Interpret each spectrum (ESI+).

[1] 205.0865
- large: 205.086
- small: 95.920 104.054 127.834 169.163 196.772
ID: Best ion formula, uncertain: C12H13O3+. This scan alone may not settle the call. RT = 1999 s

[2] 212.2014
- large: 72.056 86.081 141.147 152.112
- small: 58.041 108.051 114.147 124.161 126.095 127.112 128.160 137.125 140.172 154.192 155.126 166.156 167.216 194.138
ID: Best ion formula, uncertain: C13H26NO+. This scan alone may not settle the call. Some main peaks are unassigned, so the spectrum may be mixed. RT = 2013 s

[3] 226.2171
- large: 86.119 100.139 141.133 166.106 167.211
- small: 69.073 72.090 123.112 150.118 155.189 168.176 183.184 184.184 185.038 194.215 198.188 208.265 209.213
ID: Best ion formula, uncertain: C14H28NO+. This scan alone may not settle the call. Some main peaks are unassigned, so the spectrum may be mixed. RT = 2017 s

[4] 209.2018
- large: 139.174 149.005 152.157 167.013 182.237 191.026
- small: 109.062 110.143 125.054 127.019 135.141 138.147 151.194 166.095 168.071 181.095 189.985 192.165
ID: Reads as siloxane background ion. This scan alone may not settle the call. (p = 0.93). RT = 2023 s

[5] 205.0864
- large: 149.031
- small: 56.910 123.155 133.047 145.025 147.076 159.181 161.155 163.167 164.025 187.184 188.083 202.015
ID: Best ion formula, uncertain: C12H13O3+. This scan alone may not settle the call. Some main peaks are unassigned, so the spectrum may be mixed. RT = 2024 s

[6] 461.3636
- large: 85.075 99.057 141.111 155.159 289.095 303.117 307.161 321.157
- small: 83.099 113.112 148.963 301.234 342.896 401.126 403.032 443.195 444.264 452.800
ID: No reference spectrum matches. Formula: undetermined. By mass alone: 99.057 C4H7N2O+, 85.075 C4H9N2+. RT = 2026 s

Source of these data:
Acquired on: LTQ Velos ETD
Sample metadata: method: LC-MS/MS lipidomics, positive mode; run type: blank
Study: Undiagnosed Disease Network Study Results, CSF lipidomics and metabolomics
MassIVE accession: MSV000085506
